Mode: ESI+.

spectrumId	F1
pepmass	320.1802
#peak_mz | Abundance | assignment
70.0660 | 188 | C4H8N+
74.0616 | 107 | 
84.0810 | 203 | C5H10N+
86.0974 | 187 | C5H12N+
98.0598 | 95 | C5H8NO+
104.0517 | 134 | 
110.0710 | 98 | C5H8N3+
116.0703 | 999 | C5H10NO2+
129.1017 | 160 | 
132.1016 | 179 | C6H14NO2+ loss of C7H12N2O4
141.0673 | 96 | 
143.0814 | 254 | C6H11N2O2+ loss of C7H15NO4
158.0990 | 242 | 
161.0918 | 212 | C6H13N2O3+ loss of C7H13NO3
169.1310 | 80 | 
187.1448 | 117 | C9H19N2O2+ loss of C4H7NO4
189.0871 | 128 | C7H13N2O4+ loss of C6H13NO2
203.1210 | 146 | 
221.1327 | 97 | 
233.1507 | 133 | C10H21N2O4+ loss of C3H5NO2
258.1373 | 100 | 
267.1337 | 135 | C13H19N2O4+ loss of 2 H2O + NH3
END
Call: C13H26N3O6+; most likely C13H25N3O6 as [M+H]+. No structure assigned. Observed at 84 s.
Structure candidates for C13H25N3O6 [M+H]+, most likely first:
- Ser-Thr-Ile, CCC(C)C(NC(=O)C(NC(=O)C(N)CO)C(C)O)C(=O)O: 0.14
- Ser-Thr-Leu, CC(C)CC(NC(=O)C(NC(=O)C(N)CO)C(C)O)C(=O)O: 0.10
- none of these: 0.76

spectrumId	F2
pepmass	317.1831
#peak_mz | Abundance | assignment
70.0669 | 509 | 
74.0593 | 199 | C3H8NO+
84.0825 | 392 | 
86.0965 | 705 | C5H12N+
110.0239 | 322 | C5H4NO2+
110.0711 | 204 | C5H8N3+
116.0709 | 999 | C5H10NO2+
128.1078 | 305 | C7H14NO+ loss of C6H11N3O4
129.1026 | 744 | 
132.1020 | 247 | C6H14NO2+ loss of C7H11N3O3
141.0657 | 972 | C6H9N2O2+ loss of C7H16N2O3
141.1021 | 339 | C7H13N2O+ loss of C6H12N2O4
152.0347 | 252 | C7H6NO3+ loss of C6H19N3O2
155.1192 | 211 | 
158.0947 | 326 | 
166.0867 | 700 | C9H12NO2+ loss of C4H13N3O3
169.0605 | 410 | C7H9N2O3+ loss of C6H16N2O2
171.1120 | 530 | C8H15N2O2+ loss of C5H10N2O3
173.1291 | 944 | C8H17N2O2+ loss of C5H8N2O3
187.1082 | 376 | C8H15N2O3+ loss of C5H10N2O2
212.0916 | 599 | C10H14NO4+ loss of C3H11N3O
219.1340 | 305 | C9H19N2O4+ loss of C4H6N2O
END
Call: C13H25N4O5+; most likely C13H24N4O5 as [M+H]+. No structure assigned. Observed at 84 s.
Structure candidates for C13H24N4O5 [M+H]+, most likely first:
- Ala-Asn-Ile, CCC(C)C(NC(=O)C(CC(N)=O)NC(=O)C(C)N)C(=O)O: 0.10
- Ala-Asn-Leu, CC(C)CC(NC(=O)C(CC(N)=O)NC(=O)C(C)N)C(=O)O: 0.04
- none of these: 0.86

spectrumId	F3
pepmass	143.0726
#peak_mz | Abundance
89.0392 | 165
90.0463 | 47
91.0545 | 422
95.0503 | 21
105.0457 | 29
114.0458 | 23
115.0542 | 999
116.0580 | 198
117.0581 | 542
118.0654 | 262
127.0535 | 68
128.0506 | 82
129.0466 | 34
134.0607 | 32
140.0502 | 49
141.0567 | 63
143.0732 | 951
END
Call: Small ions: 128.0506 C9H6N+, 115.0542 C9H7+, 91.0545 C7H7+, 89.0392 C7H5+. Observed at 93 s.

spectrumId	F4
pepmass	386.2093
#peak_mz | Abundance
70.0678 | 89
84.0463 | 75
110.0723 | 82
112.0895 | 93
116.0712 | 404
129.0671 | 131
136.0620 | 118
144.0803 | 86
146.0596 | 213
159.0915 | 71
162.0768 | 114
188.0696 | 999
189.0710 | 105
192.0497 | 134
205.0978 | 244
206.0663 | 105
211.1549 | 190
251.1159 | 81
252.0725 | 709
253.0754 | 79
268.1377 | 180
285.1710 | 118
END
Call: Small ions: 159.0915 C10H11N2+, 144.0803 C10H10N+, 116.0712 C5H10NO2+. Observed at 96 s.

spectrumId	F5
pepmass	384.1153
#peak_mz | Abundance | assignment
70.0668 | 30 | 
116.0711 | 96 | C5H10NO2+
130.0632 | 28 | 
136.0734 | 93 | 
138.0245 | 34 | 
144.0809 | 35 | 
146.0589 | 270 | 
159.0914 | 75 | C10H11N2+
162.0767 | 141 | 
170.0592 | 31 | 
188.0702 | 999 | C11H10NO2+ loss of C3H8N4O6
189.0683 | 45 | 
192.0517 | 118 | 
205.0473 | 32 | 
205.0963 | 232 | C11H13N2O2+ loss of C3H5N3O6
206.0660 | 83 | 
234.0613 | 57 | 
252.0724 | 700 | C9H10N5O4+ loss of C5H8O4
253.0753 | 101 | 
268.1372 | 29 | 
285.1639 | 30 | 
308.0954 | 29 | 
END
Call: Tentatively S-N6-succinyladenosine, O=C(O)CC(Nc1ncnc2c1ncn2C1OC(CO)C(O)C1O)C(=O)O (C14H17N5O8, [M+H]+). Observed at 102 s.
Structure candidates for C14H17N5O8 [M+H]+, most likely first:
- S-N6-succinyladenosine, O=C(O)CC(Nc1ncnc2c1ncn2C1OC(CO)C(O)C1O)C(=O)O: 0.53
- none of these: 0.47

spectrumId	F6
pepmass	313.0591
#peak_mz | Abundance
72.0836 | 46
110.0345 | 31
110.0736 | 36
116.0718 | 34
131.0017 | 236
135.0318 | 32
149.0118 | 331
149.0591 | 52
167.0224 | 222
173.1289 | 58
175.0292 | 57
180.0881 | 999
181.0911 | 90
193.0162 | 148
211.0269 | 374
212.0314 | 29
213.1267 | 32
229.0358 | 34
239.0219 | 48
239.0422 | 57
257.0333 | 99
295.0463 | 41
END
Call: Ranked ion formulas (unconfirmed): C11H13N4O5S+ (score 0.43, explains 83%). Observed at 107 s.

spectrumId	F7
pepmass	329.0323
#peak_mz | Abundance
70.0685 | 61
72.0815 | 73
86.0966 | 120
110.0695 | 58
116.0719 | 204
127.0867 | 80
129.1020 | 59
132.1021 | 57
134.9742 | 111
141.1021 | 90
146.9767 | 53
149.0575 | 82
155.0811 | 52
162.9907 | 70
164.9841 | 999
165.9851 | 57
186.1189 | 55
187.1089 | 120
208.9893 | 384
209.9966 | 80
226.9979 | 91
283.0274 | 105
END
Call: Mass differences fit CH2O2 to 283.0274. Small ions: 86.0966 C5H12N+, 72.0815 C4H10N+. Observed at 107 s.

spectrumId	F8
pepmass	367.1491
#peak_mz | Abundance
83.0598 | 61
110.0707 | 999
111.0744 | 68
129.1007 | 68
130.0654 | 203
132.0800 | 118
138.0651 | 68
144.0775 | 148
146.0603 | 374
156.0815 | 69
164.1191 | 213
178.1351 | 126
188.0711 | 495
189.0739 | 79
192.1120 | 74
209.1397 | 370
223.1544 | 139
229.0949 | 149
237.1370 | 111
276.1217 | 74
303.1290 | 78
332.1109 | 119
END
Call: Mass differences fit H2O + NH3 to 332.1109. Small ions: 156.0815 C11H10N+, 130.0654 C9H8N+, 110.0707 C5H8N3+. Observed at 120 s.

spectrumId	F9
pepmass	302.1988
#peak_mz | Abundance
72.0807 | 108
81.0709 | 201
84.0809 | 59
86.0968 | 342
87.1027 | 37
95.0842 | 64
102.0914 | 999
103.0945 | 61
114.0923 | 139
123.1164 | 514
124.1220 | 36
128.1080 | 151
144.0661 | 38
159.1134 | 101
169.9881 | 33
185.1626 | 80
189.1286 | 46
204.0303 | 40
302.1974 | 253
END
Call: Small ions: 128.1080 C7H14NO+, 123.1164 C9H15+, 114.0923 C6H12NO+, 86.0968 C5H12N+, 84.0809 C5H10N+, 81.0709 C6H9+, 72.0807 C4H10N+. Ranked ion formulas (unconfirmed): C14H29N3O2P+ (score 0.20, explains 73%). Observed at 126 s.

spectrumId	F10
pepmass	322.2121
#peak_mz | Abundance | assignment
117.0347 | 44 | C8H5O+
124.0048 | 62 | 
129.1373 | 49 | 
142.0162 | 42 | 
145.0278 | 440 | C9H5O2+ loss of C8H23N3O
146.0602 | 40 | 
149.0128 | 68 | 
149.0594 | 37 | 
152.0581 | 41 | 
160.0265 | 73 | 
161.0918 | 49 | C6H13N2O3+ loss of C11H15N
172.9521 | 36 | 
173.1299 | 52 | 
177.0546 | 999 | C10H9O3+ loss of C7H19N3
178.0566 | 105 | 
222.0449 | 42 | 
228.9748 | 35 | 
234.1109 | 37 | 
246.9796 | 79 | 
248.1306 | 50 | 
264.9897 | 37 | 
322.2106 | 81 | C17H28N3O3+ precursor
END
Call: Tentatively COc1cc(C=CC(=O)NCCCCNCCCN)ccc1O (C17H27N3O3, [M+H]+). Observed at 128 s.
Structure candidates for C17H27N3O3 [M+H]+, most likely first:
- COc1cc(C=CC(=O)NCCCCNCCCN)ccc1O: 0.55
- COc1cc(C=CC(=O)NCCCNCCCCN)ccc1O (in silico): 0.05
- none of these: 0.40

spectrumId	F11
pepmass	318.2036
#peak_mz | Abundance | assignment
72.0824 | 63 | 
74.0609 | 110 | C3H8NO+
86.0966 | 60 | C5H12N+
101.0725 | 112 | 
110.0720 | 59 | C5H8N3+
112.1110 | 59 | C7H14N+
116.0695 | 128 | C5H10NO2+
117.0332 | 98 | C8H5O+
128.1073 | 206 | C7H14NO+ loss of C7H14N2O4
129.1022 | 150 | 
130.9998 | 70 | 
132.1008 | 100 | C6H14NO2+ loss of C8H14N2O3
145.0287 | 363 | C9H5O2+ loss of C5H23N3O3
155.1171 | 88 | C8H15N2O+ loss of C6H13NO4
161.0902 | 168 | 
173.1284 | 973 | C8H17N2O2+ loss of C6H11NO3
174.1298 | 108 | 
177.0543 | 999 | 
199.0092 | 84 | 
219.1343 | 88 | C9H19N2O4+ loss of C5H9NO
246.9824 | 78 | 
248.1313 | 62 | 
END
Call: C14H28N3O5+; most likely C14H27N3O5 as [M+H]+. No structure assigned. Observed at 135 s.
Structure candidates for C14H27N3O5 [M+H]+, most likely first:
- Ser-Leu-Val, CC(C)CC(NC(=O)C(N)CO)C(=O)NC(C(=O)O)C(C)C: 0.08
- Thr-Val-Val, CC(C)C(NC(=O)C(NC(=O)C(N)C(C)O)C(C)C)C(=O)O: 0.07
- none of these: 0.85

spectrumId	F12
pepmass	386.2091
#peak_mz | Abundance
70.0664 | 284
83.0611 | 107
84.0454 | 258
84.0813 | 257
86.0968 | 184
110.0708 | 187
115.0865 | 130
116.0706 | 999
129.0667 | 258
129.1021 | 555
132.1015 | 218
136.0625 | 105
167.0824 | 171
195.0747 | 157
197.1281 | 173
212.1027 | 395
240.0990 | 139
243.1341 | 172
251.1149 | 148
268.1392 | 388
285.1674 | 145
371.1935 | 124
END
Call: Small ions: 116.0706 C5H10NO2+, 115.0865 C5H11N2O+, 86.0968 C5H12N+, 84.0813 C5H10N+, 84.0454 C4H6NO+, 83.0611 C4H7N2+. Observed at 144 s.

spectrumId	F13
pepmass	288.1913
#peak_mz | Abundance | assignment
70.0665 | 95 | 
72.0817 | 536 | C4H10N+
74.0612 | 90 | C3H8NO+
84.0819 | 149 | C5H10N+
86.0970 | 187 | C5H12N+
110.0706 | 161 | C5H8N3+ loss of C8H18O4
112.0874 | 72 | C5H10N3+ loss of C8H16O4
116.0705 | 89 | C5H10NO2+ loss of C8H16N2O2
118.0874 | 53 | C5H12NO2+ loss of C8H14N2O2
120.0810 | 186 | C8H10N+ loss of C5H16N2O4
129.1022 | 267 | 
131.0809 | 92 | C5H11N2O2+ loss of C8H15NO2
132.1023 | 190 | C6H14NO2+ loss of C7H12N2O2
143.1182 | 999 | C7H15N2O+ loss of C6H11NO3
144.1195 | 94 | 
156.0761 | 51 | C6H10N3O2+ loss of C7H16O2
159.0752 | 63 | 
171.1128 | 95 | C8H15N2O2+ loss of C5H11NO2
189.1238 | 59 | C8H17N2O3+ loss of C5H9NO
217.1556 | 88 | C10H21N2O3+ loss of C3H5NO
239.1510 | 51 | 
253.1663 | 63 | 
END
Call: C13H26N3O4+; most likely C13H25N3O4 as [M+H]+. No structure assigned. Observed at 144 s.
Structure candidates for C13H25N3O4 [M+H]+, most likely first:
- Gly-Ile-Val, CCC(C)C(NC(=O)CN)C(=O)NC(C(=O)O)C(C)C: 0.15
- Gly-Leu-Val, CC(C)CC(NC(=O)CN)C(=O)NC(C(=O)O)C(C)C: 0.11
- Val-Gly-Ile, CCC(C)C(NC(=O)CNC(=O)C(N)C(C)C)C(=O)O: 0.07
- Ala-Val-Val, CC(N)C(=O)NC(C(=O)NC(C(=O)O)C(C)C)C(C)C: 0.05
- none of these: 0.62

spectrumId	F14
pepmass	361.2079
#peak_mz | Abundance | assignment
70.0666 | 140 | 
72.0822 | 314 | 
74.0611 | 116 | C3H8NO+
84.0450 | 105 | C4H6NO+
84.0814 | 367 | C5H10N+
86.0966 | 411 | C5H12N+
110.0711 | 193 | C5H8N3+
114.0912 | 89 | C6H12NO+
119.0820 | 146 | C4H11N2O2+
124.0396 | 175 | C6H6NO2+
129.1025 | 570 | 
133.0615 | 93 | C4H9N2O3+
141.1010 | 100 | 
148.0596 | 74 | C5H10NO4+
159.1129 | 999 | C7H15N2O2+
160.1167 | 91 | 
169.0977 | 139 | C8H13N2O2+ loss of C7H16N2O4
175.1083 | 167 | C7H15N2O3+ loss of C8H14N2O3
184.0979 | 76 | C9H14NO3+ loss of C6H15N3O3
187.1077 | 247 | C8H15N2O3+ loss of C7H14N2O3
242.1474 | 95 | 
325.1767 | 113 | 
END
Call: Ion formula probably C15H29N4O6+. Observed at 145 s.

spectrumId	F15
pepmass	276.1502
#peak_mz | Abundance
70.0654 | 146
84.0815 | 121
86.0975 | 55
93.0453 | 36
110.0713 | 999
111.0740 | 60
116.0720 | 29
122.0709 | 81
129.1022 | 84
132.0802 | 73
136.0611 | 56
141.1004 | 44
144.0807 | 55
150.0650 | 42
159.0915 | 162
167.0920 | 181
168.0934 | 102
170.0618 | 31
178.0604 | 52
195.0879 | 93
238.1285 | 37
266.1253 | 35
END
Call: Small ions: 144.0807 C10H10N+, 132.0802 C9H10N+, 86.0975 C5H12N+, 84.0815 C5H10N+, 70.0654 C4H8N+. Ranked ion formulas (unconfirmed): C18H18N3+ (score 0.31, explains 59%). Observed at 145 s.

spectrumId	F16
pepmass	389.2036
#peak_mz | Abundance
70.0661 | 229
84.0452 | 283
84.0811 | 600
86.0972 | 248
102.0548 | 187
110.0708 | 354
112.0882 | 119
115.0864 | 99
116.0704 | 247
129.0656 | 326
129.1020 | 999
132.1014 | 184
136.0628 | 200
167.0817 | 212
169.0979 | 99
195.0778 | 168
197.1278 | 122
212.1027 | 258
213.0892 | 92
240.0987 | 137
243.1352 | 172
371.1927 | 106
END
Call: Mass differences fit H2O to 371.1927. Small ions: 129.0656 C5H9N2O2+, 116.0704 C5H10NO2+, 115.0864 C5H11N2O+, 102.0548 C4H8NO2+, 86.0972 C5H12N+, 84.0811 C5H10N+, 84.0452 C4H6NO+, 70.0661 C4H8N+. Ranked ion formulas (unconfirmed): C16H29N4O7+ (score 0.22, explains 100%). Observed at 146 s.

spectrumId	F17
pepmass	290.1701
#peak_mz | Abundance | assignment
70.0665 | 524 | 
74.0606 | 266 | C3H8NO+
84.0445 | 202 | C4H6NO+
84.0814 | 380 | C5H10N+
86.0974 | 978 | C5H12N+
110.0714 | 306 | C5H8N3+ loss of C7H16O5
112.0873 | 290 | C5H10N3+ loss of C7H14O5
116.0710 | 498 | C5H10NO2+ loss of C7H14N2O3
120.0808 | 179 | C8H10N+ loss of C4H14N2O5
129.1020 | 486 | 
131.0815 | 318 | C5H11N2O2+ loss of C7H13NO3
132.1019 | 641 | C6H14NO2+ loss of C6H10N2O3
143.1176 | 636 | C7H15N2O+ loss of C5H9NO4
157.1073 | 251 | 
159.0776 | 166 | C6H11N2O3+ loss of C6H13NO2
183.1230 | 223 | 
185.1040 | 406 | 
189.1222 | 255 | C8H17N2O3+ loss of C4H7NO2
227.1015 | 237 | C10H15N2O4+ loss of C2H9NO
228.1447 | 167 | 
253.1657 | 999 | 
270.1931 | 233 | 
END
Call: C12H24N3O5+; most likely C12H23N3O5 as [M+H]+. No structure assigned. Observed at 146 s.
Structure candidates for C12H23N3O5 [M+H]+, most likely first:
- Thr-Gly-Leu, CC(C)CC(NC(=O)CNC(=O)C(N)C(C)O)C(=O)O: 0.09
- Thr-Gly-Ile, CCC(C)C(NC(=O)CNC(=O)C(N)C(C)O)C(=O)O: 0.05
- Gly-Thr-Leu, CC(C)CC(NC(=O)C(NC(=O)CN)C(C)O)C(=O)O: 0.03
- none of these: 0.83

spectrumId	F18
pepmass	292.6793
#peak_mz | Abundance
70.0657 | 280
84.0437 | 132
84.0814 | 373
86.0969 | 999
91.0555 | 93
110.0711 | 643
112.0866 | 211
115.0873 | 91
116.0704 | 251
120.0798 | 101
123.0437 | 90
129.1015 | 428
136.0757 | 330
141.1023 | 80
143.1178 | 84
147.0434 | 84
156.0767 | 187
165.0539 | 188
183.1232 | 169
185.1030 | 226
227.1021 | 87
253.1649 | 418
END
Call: Small ions: 86.0969 C5H12N+, 84.0814 C5H10N+, 70.0657 C4H8N+. Observed at 148 s.

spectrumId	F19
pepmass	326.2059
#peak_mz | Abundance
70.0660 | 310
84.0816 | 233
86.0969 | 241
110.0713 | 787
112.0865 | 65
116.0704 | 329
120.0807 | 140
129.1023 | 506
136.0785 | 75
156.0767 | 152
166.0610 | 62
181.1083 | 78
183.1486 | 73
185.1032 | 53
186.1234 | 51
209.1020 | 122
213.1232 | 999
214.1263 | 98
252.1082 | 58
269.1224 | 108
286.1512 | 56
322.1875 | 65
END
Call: Small ions: 120.0807 C8H10N+, 116.0704 C5H10NO2+, 86.0969 C5H12N+, 84.0816 C5H10N+, 70.0660 C4H8N+. Ranked ion formulas (unconfirmed): C16H28N3O4+ (score 0.09, explains 73%). Observed at 148 s.

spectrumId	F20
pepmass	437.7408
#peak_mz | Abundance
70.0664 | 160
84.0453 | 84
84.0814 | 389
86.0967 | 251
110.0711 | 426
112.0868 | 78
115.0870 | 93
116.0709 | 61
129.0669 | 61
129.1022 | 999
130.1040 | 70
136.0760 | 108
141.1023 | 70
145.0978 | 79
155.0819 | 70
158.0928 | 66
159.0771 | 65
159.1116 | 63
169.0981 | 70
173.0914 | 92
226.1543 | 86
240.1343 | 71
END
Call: Small ions: 116.0709 C5H10NO2+, 115.0870 C5H11N2O+, 86.0967 C5H12N+, 84.0814 C5H10N+, 84.0453 C4H6NO+. Observed at 149 s.

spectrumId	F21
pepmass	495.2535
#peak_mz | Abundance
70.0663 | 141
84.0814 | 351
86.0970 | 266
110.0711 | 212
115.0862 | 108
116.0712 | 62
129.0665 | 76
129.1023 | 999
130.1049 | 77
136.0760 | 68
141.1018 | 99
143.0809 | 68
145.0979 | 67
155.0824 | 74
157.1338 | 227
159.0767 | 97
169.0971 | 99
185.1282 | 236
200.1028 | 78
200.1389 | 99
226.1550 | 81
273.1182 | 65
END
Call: Small ions: 143.0809 C6H11N2O2+, 116.0712 C5H10NO2+, 115.0862 C5H11N2O+, 86.0970 C5H12N+, 84.0814 C5H10N+, 70.0663 C4H8N+. Observed at 151 s.

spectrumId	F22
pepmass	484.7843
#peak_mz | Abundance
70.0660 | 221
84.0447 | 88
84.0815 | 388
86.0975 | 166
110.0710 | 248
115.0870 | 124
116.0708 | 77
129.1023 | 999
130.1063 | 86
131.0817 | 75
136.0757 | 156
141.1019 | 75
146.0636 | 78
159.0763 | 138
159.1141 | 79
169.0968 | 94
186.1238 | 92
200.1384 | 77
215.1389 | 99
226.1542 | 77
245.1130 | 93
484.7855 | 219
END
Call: Small ions: 116.0708 C5H10NO2+, 115.0870 C5H11N2O+, 86.0975 C5H12N+, 84.0815 C5H10N+, 84.0447 C4H6NO+, 70.0660 C4H8N+. Observed at 151 s.

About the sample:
Source given for the study: food metagenome
Instrument: maXis
Study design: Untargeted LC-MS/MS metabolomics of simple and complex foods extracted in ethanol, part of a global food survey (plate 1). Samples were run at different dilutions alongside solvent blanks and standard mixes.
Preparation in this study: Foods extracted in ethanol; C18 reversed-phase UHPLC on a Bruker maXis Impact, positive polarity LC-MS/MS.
Extract: ethanol
Material: food
Method: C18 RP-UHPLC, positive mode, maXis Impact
Dose: 1x dilution
Project: FOOD Project - Plate 1
Accession: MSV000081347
